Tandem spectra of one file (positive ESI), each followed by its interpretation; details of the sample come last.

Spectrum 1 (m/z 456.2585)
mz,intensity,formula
456.256,100,C23H38NO8+ (precursor)
294.206,36,C17H28NO3+ (loss of C6H10O5)
337.190,3,
337.155,3,
162.055,2,C9H8NO2+
337.227,2,
82.872,2,
Result: Best ion formula, uncertain: C23H38NO8+. (p = 0.81). RT 2.1 min.

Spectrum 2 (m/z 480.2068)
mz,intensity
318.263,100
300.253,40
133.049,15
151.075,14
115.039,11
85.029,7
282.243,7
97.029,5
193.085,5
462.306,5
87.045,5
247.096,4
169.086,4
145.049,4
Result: Ion formula C20H34NO12+; adduct and structure open. RT 2.1 min.

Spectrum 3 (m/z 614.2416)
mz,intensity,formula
137.060,100,C8H9O2+
107.049,49,C7H7O+
273.111,30,C16H17O4+
255.101,25,C16H15O3+
133.065,23,C9H9O+
211.097,12,C11H15O4+
149.060,10,C9H9O2+
85.029,8,C4H5O2+
145.050,8,C6H9O4+
123.044,7,C7H7O2+
195.102,5,
471.276,4,
127.039,4,
163.076,4,C10H11O2+
Result: Likely formula C28H36O14 ([M+NH4]+, ion C28H40NO14+). (p = 0.83). RT 2.1 min.

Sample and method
Source: Ruscus aculeatus
Mass spectrometer: Orbitrap Fusion
Study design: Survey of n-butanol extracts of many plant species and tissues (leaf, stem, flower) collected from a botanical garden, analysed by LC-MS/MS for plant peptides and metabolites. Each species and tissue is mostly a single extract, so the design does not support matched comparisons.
Setting: botanical garden, adult live plants
Material: stem
Title: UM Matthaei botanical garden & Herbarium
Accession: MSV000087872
